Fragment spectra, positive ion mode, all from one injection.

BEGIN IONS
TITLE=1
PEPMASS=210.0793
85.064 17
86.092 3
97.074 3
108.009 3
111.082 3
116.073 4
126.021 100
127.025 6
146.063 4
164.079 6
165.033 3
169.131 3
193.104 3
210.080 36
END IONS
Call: Formula candidates: C7H16NO4S+, score 0.16. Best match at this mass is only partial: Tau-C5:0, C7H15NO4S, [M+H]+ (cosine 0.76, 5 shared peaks). Observed at 0.7 min.

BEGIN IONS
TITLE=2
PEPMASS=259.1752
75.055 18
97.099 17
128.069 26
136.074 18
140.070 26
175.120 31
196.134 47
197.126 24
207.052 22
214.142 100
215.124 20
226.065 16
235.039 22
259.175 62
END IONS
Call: Small ions: 75.055 C2H7N2O+. Observed at 1.1 min.

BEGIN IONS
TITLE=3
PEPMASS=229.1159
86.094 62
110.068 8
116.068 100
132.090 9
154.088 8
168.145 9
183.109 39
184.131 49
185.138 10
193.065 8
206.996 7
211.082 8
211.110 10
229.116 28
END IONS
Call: Mass differences fit CH2O2 to 183.109. Observed at 1.4 min.

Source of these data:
Organism or sample type: Homo sapiens
Instrument: maXis
Study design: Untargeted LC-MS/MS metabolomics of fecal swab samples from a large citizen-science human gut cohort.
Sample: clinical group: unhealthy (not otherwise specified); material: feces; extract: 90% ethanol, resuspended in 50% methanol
Dataset: AmericanGut3K dataset
